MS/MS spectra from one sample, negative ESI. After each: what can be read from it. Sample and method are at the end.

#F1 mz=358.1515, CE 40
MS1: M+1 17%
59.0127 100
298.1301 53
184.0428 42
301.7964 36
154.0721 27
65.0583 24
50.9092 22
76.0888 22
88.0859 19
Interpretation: Best ion formula, uncertain: C16H24NO8-. It comes off at 596 s.

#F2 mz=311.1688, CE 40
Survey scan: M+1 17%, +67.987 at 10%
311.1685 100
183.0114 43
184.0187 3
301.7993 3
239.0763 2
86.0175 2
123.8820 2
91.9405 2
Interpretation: [M-H]- of C17H28O3S; a weak lead is C11-LAS, CCCCCCC(CCCC)c1ccc(S(=O)(=O)O)cc1 or something close to it. This scan alone may not settle the call. It comes off at 594 s.
Ranked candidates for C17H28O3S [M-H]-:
  0.17 4-undecan-3-ylbenzenesulfonic acid, CCCCCCCCC(CC)c1ccc(S(=O)(=O)O)cc1
  0.11 C11-LAS, CCCCCCC(CCCC)c1ccc(S(=O)(=O)O)cc1
  0.05 4-undecylbenzenesulfonic acid, CCCCCCCCCCCc1ccc(S(=O)(=O)O)cc1
  0.67 other
Assigned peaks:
  183.0114 = C8H7O3S-
  311.1685 = precursor

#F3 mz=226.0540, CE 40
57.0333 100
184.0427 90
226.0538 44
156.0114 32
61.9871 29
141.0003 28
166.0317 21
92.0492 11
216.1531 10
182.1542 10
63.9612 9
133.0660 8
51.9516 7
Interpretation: Best ion formula, uncertain: C10H12NO3S-. This spectrum alone may not be enough to confirm it. It comes off at 594 s.

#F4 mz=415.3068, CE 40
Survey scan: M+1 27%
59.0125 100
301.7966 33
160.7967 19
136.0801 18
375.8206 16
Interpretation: Best ion formula, uncertain: C23H43O6-. It comes off at 595 s.

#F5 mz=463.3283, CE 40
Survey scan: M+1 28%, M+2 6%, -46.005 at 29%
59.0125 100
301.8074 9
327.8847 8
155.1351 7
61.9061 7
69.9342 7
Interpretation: Best ion formula, uncertain: C24H47O8-. This scan alone may not settle the call. It comes off at 593 s.

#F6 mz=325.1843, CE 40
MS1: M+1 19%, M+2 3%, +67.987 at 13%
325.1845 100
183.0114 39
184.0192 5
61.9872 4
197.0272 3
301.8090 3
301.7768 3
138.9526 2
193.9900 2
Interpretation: [M-H]- of C18H30O3S; a weak lead is 4-dodecan-6-ylbenzenesulfonic acid, CCCCCCC(CCCCC)c1ccc(S(=O)(=O)O)cc1 or something close to it. Likely class: Benzene and substituted derivatives. It comes off at 596 s.
Ranked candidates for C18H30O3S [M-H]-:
  0.30 4-dodecan-3-ylbenzenesulfonic acid, CCCCCCCCCC(CC)c1ccc(S(=O)(=O)O)cc1
  0.09 4-dodecan-2-ylbenzenesulfonic acid, CCCCCCCCCCC(C)c1ccc(S(=O)(=O)O)cc1
  0.03 4-dodecan-6-ylbenzenesulfonic acid, CCCCCCC(CCCCC)c1ccc(S(=O)(=O)O)cc1
  0.03 4-(4,6,8-trimethylnonan-3-yl)benzenesulfonic acid, CCC(c1ccc(S(=O)(=O)O)cc1)C(C)CC(C)CC(C)C
  0.55 other
Assigned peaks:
  183.0114 = C8H7O3S-
  184.0192 = C8H8O3S-•
  197.0272 = C9H9O3S-
  325.1845 = precursor

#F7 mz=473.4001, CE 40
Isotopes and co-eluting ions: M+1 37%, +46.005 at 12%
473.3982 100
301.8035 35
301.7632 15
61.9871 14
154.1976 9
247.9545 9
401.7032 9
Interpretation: Best ion formula, uncertain: C31H53O3-. This scan alone may not settle the call. It comes off at 596 s.

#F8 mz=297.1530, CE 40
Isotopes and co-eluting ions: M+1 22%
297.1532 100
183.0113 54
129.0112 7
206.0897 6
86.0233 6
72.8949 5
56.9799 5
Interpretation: Best ion formula, uncertain: C16H25O3S-. It comes off at 595 s.
Ranked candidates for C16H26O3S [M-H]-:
  0.16 4-decan-3-ylbenzenesulfonic acid, CCCCCCCC(CC)c1ccc(S(=O)(=O)O)cc1
  0.84 other
Assigned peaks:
  56.9799 = C2HS-
  183.0113 = C8H7O3S-
  297.1532 = precursor

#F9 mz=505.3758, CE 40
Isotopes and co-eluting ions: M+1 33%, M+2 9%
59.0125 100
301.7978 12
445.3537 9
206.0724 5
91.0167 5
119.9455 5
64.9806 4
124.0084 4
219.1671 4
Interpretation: Candidate ion formulas, none certain: C28H49N4O4-, score 0.11. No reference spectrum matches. It comes off at 596 s.

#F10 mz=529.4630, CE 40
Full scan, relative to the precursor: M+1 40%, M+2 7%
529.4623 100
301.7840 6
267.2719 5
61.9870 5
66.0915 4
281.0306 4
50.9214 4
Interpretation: Best ion formula, uncertain: C35H61O3-. This scan alone may not settle the call. It comes off at 594 s.

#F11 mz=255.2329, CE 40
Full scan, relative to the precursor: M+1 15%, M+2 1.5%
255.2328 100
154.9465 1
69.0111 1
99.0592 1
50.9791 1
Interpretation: Best ion formula, uncertain: C16H31O2-. It comes off at 595 s.

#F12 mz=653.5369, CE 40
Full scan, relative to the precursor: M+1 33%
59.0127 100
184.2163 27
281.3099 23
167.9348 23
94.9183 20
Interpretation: Best ion formula, uncertain: C39H73O7-. This scan alone may not settle the call. It comes off at 593 s.

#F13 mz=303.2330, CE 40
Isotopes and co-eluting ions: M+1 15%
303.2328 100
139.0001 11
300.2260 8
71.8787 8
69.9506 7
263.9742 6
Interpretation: Best ion formula, uncertain: C20H31O2-. This scan alone may not settle the call. It comes off at 596 s.

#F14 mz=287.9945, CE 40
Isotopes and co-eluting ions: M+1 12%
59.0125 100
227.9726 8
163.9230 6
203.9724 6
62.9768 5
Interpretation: Candidate ion formulas, none certain: C8H8N3O5P2-, score 0.17. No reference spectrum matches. It comes off at 594 s.

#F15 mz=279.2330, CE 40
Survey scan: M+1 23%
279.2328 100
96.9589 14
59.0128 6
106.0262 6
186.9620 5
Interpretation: Best ion formula, uncertain: C18H31O2-. It comes off at 596 s.

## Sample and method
Mass spectrometer: Thermo Q Exactive HF hybrid Orbitrap
Run type: blank
Project: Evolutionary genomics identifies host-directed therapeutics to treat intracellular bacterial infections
